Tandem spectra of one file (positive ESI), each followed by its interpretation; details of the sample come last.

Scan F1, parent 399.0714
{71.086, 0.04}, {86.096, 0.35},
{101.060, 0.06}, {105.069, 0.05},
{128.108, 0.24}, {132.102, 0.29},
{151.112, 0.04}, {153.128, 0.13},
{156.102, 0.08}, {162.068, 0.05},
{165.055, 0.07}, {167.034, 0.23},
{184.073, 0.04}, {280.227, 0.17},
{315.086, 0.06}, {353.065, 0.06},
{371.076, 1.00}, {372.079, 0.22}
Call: Small ions: 132.102 C6H14NO2+, 128.108 C7H14NO+, 105.069 C8H9+, 101.060 C5H9O2+, 86.096 C5H12N+. Candidate ion formulas, none certain: C12H19N2O11S+, score 0.28. RT 12.6 min.

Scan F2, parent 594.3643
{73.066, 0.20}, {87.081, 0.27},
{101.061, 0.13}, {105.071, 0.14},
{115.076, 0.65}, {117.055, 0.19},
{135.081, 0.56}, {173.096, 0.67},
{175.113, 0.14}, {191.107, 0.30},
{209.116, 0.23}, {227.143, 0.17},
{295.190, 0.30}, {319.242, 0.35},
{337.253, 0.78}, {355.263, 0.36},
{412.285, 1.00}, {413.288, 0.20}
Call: Small ions: 117.055 C5H9O3+, 115.076 C6H11O2+, 105.071 C8H9+, 101.061 C5H9O2+, 87.081 C5H11O+, 73.066 C4H9O+. RT 12.6 min.

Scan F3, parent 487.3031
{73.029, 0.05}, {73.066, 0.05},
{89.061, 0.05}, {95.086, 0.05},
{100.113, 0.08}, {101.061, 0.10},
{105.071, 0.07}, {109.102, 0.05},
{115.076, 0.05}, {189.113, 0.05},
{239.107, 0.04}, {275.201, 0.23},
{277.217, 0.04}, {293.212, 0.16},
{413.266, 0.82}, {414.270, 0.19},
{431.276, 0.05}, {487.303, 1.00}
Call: Ion C27H44NaO6+, likely [M+Na]+ of C27H44O6; structure open. This ion alone may not settle the call. Confidence 0.71. RT 12.6 min.
Peaks: m/z 487.303 C27H44NaO6+ (precursor) | m/z 431.276 C24H40NaO5+ loss of C3H4O | m/z 413.266 C24H38NaO4+ loss of C3H6O2 | m/z 293.212 C18H29O3+ | m/z 277.217 C18H29O2+ | m/z 275.201 C18H27O2+ | m/z 239.107 C16H15O2+ | m/z 189.113 C9H17O4+ | m/z 115.076 C6H11O2+ | m/z 109.102 C8H13+ | m/z 105.071 C8H9+ | m/z 101.061 C5H9O2+ | m/z 95.086 C7H11+ | m/z 73.066 C4H9O+ | m/z 73.029 C3H5O2+

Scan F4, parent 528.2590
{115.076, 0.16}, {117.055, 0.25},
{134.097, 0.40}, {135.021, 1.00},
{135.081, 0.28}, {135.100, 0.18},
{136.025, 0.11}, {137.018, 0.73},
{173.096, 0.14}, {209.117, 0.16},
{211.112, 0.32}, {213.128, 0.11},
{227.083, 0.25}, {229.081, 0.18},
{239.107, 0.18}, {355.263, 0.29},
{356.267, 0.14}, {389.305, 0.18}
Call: Best ion formula, uncertain: C29H38NO8+. This ion alone may not settle the call. RT 12.6 min.

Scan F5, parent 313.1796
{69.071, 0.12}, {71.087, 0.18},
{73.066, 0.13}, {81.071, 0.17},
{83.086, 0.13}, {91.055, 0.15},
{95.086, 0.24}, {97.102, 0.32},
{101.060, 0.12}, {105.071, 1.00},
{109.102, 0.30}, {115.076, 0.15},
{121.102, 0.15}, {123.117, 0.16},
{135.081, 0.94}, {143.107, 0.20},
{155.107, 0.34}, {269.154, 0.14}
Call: Ion C20H25O3+, likely [M+H]+ of C20H24O3; structure open. Confidence 0.72. RT 12.6 min.
Peaks: m/z 269.154 C18H21O2+ loss of C2H4O | m/z 155.107 C9H15O2+ | m/z 143.107 C8H15O2+ | m/z 123.117 C9H15+ | m/z 121.102 C9H13+ | m/z 115.076 C6H11O2+ | m/z 109.102 C8H13+ | m/z 105.071 C8H9+ | m/z 101.060 C5H9O2+ | m/z 97.102 C7H13+ | m/z 95.086 C7H11+ | m/z 91.055 C7H7+ | m/z 83.086 C6H11+ | m/z 81.071 C6H9+ | m/z 73.066 C4H9O+ | m/z 71.087 C5H11+ | m/z 69.071 C5H9+

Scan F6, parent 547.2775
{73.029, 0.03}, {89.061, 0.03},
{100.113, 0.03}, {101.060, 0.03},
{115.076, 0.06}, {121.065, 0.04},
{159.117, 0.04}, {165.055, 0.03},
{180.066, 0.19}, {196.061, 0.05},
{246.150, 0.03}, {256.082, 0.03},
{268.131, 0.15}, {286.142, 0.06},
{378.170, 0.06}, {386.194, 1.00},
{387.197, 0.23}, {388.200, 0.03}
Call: Small ions: 115.076 C6H11O2+. Candidate ion formulas, none certain: C25H44N2O9P+, score 0.10. RT 12.7 min.

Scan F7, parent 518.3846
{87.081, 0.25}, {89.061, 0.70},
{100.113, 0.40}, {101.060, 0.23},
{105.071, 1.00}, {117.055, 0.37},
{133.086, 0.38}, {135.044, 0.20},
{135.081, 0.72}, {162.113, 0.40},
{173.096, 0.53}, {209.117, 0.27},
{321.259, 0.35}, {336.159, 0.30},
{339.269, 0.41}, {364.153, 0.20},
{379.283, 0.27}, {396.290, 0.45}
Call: Best ion formula, uncertain: C31H52NO5+. Confidence 0.70. RT 12.7 min.
Peaks: m/z 396.290 C23H40O5+• | m/z 339.269 C24H35O+ | m/z 209.117 C12H17O3+ | m/z 173.096 C12H13O+ | m/z 162.113 C7H16NO3+ | m/z 135.044 C8H7O2+ | m/z 117.055 C5H9O3+ | m/z 105.071 C8H9+ | m/z 101.060 C5H9O2+ | m/z 100.113 C6H14N+ | m/z 87.081 C5H11O+

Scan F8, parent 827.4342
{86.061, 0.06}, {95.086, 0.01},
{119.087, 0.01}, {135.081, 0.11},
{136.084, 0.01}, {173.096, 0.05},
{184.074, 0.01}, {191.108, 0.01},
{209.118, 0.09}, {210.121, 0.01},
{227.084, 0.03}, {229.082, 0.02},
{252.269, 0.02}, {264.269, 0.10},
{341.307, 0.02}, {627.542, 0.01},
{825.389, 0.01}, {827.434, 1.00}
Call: Small ions: 95.086 C7H11+, 86.061 C4H8NO+. RT 12.7 min.

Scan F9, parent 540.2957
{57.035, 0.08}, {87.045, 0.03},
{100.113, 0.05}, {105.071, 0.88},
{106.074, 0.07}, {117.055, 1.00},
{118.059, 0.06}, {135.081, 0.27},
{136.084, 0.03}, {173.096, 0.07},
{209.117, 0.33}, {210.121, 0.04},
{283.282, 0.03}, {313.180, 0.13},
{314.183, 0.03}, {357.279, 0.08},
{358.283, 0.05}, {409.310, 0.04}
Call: Best ion formula, uncertain: C31H42NO7+. Confidence 0.59. RT 12.7 min.
Peaks: m/z 409.310 C28H41O2+ | m/z 357.279 C24H37O2+ | m/z 313.180 C20H25O3+ | m/z 209.117 C12H17O3+ | m/z 173.096 C12H13O+ | m/z 117.055 C5H9O3+ | m/z 105.071 C8H9+ | m/z 57.035 C3H5O+

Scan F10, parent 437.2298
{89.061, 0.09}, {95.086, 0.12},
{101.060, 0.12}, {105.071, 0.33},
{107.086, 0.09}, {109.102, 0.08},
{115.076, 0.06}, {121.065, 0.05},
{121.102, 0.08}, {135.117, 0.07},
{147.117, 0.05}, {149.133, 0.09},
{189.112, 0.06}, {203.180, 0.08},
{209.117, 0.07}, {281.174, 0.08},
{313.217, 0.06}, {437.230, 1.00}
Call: Small ions: 149.133 C11H17+, 147.117 C11H15+, 135.117 C10H15+, 121.102 C9H13+, 115.076 C6H11O2+, 109.102 C8H13+, 107.086 C8H11+, 105.071 C8H9+, 101.060 C5H9O2+, 95.086 C7H11+, 89.061 C4H9O2+. Often a marker: 89.061 (polyethylene glycol unit); isomers are possible. RT 12.8 min.

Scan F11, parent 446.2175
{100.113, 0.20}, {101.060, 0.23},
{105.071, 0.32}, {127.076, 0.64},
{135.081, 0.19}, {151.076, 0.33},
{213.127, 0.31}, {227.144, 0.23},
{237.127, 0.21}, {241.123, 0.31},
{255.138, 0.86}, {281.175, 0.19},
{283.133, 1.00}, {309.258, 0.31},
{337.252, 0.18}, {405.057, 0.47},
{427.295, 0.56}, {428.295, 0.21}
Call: Ion C24H32NO7+, likely [M+H]+ of C24H31NO7; structure open. Confidence 0.76. RT 12.8 min.
Peaks: m/z 283.133 C18H19O3+ | m/z 281.175 C16H25O4+ | m/z 255.138 C17H19O2+ | m/z 241.123 C16H17O2+ | m/z 237.127 C17H17O+ | m/z 227.144 C16H19O+ | m/z 213.127 C15H17O+ | m/z 151.076 C9H11O2+ | m/z 127.076 C7H11O2+ | m/z 105.071 C8H9+ | m/z 101.060 C5H9O2+ | m/z 100.113 C6H14N+

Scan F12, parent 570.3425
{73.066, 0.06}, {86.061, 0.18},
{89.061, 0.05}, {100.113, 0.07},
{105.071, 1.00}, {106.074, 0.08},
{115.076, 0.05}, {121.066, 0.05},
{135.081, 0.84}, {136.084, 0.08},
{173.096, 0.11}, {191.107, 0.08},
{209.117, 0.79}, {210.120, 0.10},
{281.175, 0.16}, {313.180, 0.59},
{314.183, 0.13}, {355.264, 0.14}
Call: Small ions: 105.071 C8H9+, 100.113 C6H14N+, 86.061 C4H8NO+, 73.066 C4H9O+. RT 12.8 min.

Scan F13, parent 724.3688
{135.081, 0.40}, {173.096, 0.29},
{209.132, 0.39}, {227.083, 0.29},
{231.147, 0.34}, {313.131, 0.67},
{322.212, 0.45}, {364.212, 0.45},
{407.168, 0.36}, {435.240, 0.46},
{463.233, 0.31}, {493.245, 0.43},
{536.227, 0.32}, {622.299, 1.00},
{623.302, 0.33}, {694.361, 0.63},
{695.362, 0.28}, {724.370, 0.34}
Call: Neutral losses: CH2O to 694.361. RT 12.8 min.

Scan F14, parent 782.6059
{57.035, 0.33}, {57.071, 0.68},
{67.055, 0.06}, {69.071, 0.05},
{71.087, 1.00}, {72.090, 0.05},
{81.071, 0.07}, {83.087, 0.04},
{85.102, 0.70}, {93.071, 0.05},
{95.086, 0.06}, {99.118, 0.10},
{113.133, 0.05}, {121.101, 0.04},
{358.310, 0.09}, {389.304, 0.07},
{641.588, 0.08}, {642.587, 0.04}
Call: Best ion formula, uncertain: C45H85NO7P+. Confidence 0.78. RT 12.8 min.
Peaks: m/z 641.588 C43H77O3+ | m/z 389.304 C25H41O3+ | m/z 358.310 C24H40NO+ | m/z 121.101 C9H13+ | m/z 113.133 C8H17+ | m/z 99.118 C7H15+ | m/z 95.086 C7H11+ | m/z 93.071 C7H9+ | m/z 85.102 C6H13+ | m/z 83.087 C6H11+ | m/z 81.071 C6H9+ | m/z 71.087 C5H11+ | m/z 69.071 C5H9+ | m/z 67.055 C5H7+ | m/z 57.071 C4H9+ | m/z 57.035 C3H5O+

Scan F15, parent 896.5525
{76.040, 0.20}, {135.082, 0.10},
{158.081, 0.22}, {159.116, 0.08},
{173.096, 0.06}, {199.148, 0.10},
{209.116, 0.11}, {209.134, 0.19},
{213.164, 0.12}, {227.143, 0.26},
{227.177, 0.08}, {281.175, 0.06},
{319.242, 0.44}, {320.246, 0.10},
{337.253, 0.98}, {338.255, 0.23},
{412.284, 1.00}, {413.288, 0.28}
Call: Small ions: 76.040 C2H6NO2+. RT 12.8 min.

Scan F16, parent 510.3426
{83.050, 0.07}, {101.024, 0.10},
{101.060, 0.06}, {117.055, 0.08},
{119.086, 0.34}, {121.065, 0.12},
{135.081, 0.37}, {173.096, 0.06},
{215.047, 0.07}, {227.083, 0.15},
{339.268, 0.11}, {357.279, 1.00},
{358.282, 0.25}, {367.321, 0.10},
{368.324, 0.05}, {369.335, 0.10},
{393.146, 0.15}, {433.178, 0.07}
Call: [M+NH4]+ of C28H44O7; probably CC(CCC(=O)O)C1CCC2C3C(O)CC4CC(OC(=O)CCC(=O)O)CCC4(C)C3CCC12C or a near isomer. Confidence 0.80. RT 12.8 min.
Peaks: m/z 367.321 C23H43O3+ | m/z 357.279 C24H37O2+ | m/z 173.096 C12H13O+ | m/z 119.086 C9H11+ | m/z 117.055 C5H9O3+ | m/z 101.060 C5H9O2+ | m/z 101.024 C4H5O3+ | m/z 83.050 C5H7O+
Ranked candidates for C28H44O7 [M+NH4]+: CC(CCC(=O)O)C1CCC2C3C(O)CC4CC(OC(=O)CCC(=O)O)CCC4(C)C3CCC12C, p=0.24 | CC(CCC(=O)O)C1CCC2C3CCC4CC(OC(=O)CCC(=O)O)CCC4(C)C3CC(O)C12C, p=0.08 | other, p=0.68

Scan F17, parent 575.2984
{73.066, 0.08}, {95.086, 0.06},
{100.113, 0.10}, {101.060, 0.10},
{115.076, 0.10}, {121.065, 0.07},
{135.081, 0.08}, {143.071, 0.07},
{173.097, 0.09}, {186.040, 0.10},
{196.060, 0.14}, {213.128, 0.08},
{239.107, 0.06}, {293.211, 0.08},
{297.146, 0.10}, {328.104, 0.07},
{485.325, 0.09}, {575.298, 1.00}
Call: Best ion formula, uncertain: C30H48KO8+. This ion alone may not settle the call. Confidence 0.61. RT 12.8 min.
Peaks: m/z 575.298 C30H48KO8+ (precursor) | m/z 297.146 C14H26KO4+ | m/z 293.211 C18H29O3+ | m/z 239.107 C16H15O2+ | m/z 213.128 C15H17O+ | m/z 173.097 C12H13O+ | m/z 143.071 C7H11O3+ | m/z 115.076 C6H11O2+ | m/z 101.060 C5H9O2+ | m/z 95.086 C7H11+ | m/z 73.066 C4H9O+

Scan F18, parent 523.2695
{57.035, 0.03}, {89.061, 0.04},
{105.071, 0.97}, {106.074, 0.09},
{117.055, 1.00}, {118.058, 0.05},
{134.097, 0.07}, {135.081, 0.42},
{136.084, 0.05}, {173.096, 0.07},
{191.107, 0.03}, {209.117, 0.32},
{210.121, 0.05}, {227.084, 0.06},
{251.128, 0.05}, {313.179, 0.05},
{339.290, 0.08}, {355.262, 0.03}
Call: Small ions: 134.097 C9H12N+, 117.055 C5H9O3+, 105.071 C8H9+. RT 12.8 min.

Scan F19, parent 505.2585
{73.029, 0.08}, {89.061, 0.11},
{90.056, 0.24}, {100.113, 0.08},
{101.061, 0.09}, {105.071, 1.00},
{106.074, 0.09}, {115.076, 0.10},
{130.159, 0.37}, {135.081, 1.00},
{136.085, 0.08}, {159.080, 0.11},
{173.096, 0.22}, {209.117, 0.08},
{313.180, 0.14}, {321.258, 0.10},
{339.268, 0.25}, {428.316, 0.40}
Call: Small ions: 130.159 C8H20N+, 115.076 C6H11O2+, 105.071 C8H9+, 101.061 C5H9O2+, 100.113 C6H14N+, 90.056 C3H8NO2+, 89.061 C4H9O2+, 73.029 C3H5O2+. RT 12.8 min.

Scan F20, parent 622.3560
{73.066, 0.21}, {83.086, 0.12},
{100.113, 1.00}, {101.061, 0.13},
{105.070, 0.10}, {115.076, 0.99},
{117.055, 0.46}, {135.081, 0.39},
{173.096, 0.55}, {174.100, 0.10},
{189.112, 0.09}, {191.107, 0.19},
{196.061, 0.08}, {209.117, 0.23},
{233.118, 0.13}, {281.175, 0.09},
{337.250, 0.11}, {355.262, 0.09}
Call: Best ion formula, uncertain: C31H53NNaO10+. This ion alone may not settle the call. Confidence 0.60. RT 12.8 min.
Peaks: m/z 355.262 C22H36NaO2+ | m/z 337.250 C22H34NaO+ | m/z 281.175 C16H25O4+ | m/z 233.118 C14H17O3+ | m/z 209.117 C12H17O3+ | m/z 196.061 C9H10NO4+ | m/z 191.107 C12H15O2+ | m/z 189.112 C9H17O4+ | m/z 173.096 C12H13O+ | m/z 117.055 C5H9O3+ | m/z 115.076 C6H11O2+ | m/z 105.070 C8H9+ | m/z 101.061 C5H9O2+ | m/z 100.113 C6H14N+ | m/z 83.086 C6H11+ | m/z 73.066 C4H9O+

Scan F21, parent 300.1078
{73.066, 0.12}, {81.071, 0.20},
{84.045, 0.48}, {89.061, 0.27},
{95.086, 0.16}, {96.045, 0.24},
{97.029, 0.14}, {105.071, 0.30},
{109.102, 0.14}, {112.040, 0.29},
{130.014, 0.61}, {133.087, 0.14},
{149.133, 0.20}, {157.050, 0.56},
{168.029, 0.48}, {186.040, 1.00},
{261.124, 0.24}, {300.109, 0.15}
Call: Best ion formula, uncertain: C13H18NO7+. Confidence 0.65. RT 12.9 min.
Peaks: m/z 300.109 C13H18NO7+ (precursor) | m/z 186.040 C7H8NO5+ | m/z 168.029 C7H6NO4+ | m/z 157.050 C7H9O4+ | m/z 149.133 C11H17+ | m/z 133.087 C6H13O3+ | m/z 130.014 C4H4NO4+ | m/z 112.040 C5H6NO2+ | m/z 109.102 C8H13+ | m/z 105.071 C8H9+ | m/z 97.029 C5H5O2+ | m/z 96.045 C5H6NO+ | m/z 95.086 C7H11+ | m/z 89.061 C4H9O2+ | m/z 84.045 C4H6NO+ | m/z 81.071 C6H9+ | m/z 73.066 C4H9O+

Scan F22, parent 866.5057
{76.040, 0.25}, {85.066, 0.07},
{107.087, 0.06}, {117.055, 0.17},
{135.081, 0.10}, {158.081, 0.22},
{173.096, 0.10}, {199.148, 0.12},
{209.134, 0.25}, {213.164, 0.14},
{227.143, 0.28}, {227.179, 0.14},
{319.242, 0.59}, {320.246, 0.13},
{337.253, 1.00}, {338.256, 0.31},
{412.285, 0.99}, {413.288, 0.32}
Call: Small ions: 117.055 C5H9O3+, 107.087 C8H11+, 85.066 C5H9O+, 76.040 C2H6NO2+. RT 12.9 min.

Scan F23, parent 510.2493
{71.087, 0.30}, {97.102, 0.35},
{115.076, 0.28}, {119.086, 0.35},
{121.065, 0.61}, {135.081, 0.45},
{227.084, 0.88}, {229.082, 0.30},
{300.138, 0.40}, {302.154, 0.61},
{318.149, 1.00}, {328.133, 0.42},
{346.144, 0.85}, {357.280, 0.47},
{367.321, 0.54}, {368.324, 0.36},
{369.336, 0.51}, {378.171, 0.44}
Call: Small ions: 119.086 C9H11+, 97.102 C7H13+, 71.087 C5H11+. RT 12.9 min.

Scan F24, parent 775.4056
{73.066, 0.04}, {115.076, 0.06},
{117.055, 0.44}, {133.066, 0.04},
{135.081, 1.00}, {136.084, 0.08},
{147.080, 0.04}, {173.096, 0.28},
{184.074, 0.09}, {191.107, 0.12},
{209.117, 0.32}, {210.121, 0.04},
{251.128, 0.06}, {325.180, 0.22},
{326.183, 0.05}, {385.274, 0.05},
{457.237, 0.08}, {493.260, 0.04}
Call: Best ion formula, uncertain: C45H59O11+. This ion alone may not settle the call. Confidence 0.54. RT 13.0 min.
Peaks: m/z 493.260 C30H37O6+ | m/z 457.237 C30H33O4+ | m/z 385.274 C25H37O3+ | m/z 325.180 C21H25O3+ | m/z 251.128 C14H19O4+ | m/z 209.117 C12H17O3+ | m/z 191.107 C12H15O2+ | m/z 173.096 C12H13O+ | m/z 147.080 C10H11O+ | m/z 133.066 C9H9O+ | m/z 117.055 C5H9O3+ | m/z 115.076 C6H11O2+

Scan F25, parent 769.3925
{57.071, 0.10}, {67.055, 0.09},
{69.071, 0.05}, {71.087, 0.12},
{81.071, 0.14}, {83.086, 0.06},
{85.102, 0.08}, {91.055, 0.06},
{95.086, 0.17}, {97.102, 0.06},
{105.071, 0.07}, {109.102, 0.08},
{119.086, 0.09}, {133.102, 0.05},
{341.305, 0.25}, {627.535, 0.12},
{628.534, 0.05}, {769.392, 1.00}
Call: Small ions: 133.102 C10H13+, 119.086 C9H11+, 109.102 C8H13+, 105.071 C8H9+, 97.102 C7H13+, 95.086 C7H11+, 91.055 C7H7+, 85.102 C6H13+, 83.086 C6H11+, 81.071 C6H9+, 71.087 C5H11+, 69.071 C5H9+. Often a marker: 91.055 (benzyl or tropylium); isomers are possible. RT 13.0 min.

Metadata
Organism: Fusarium fujikuroi
Instrument: Q Exactive
Treatment: conditioned medium of R. solanacearum GMI1000 (ralsolamycin producer)
Medium: low-nitrogen ICI medium (6 mM NH4NO3)
Material: culture extract
Data set: Fusarium
Tags: Co-Culture 10% ICI 100% ICI
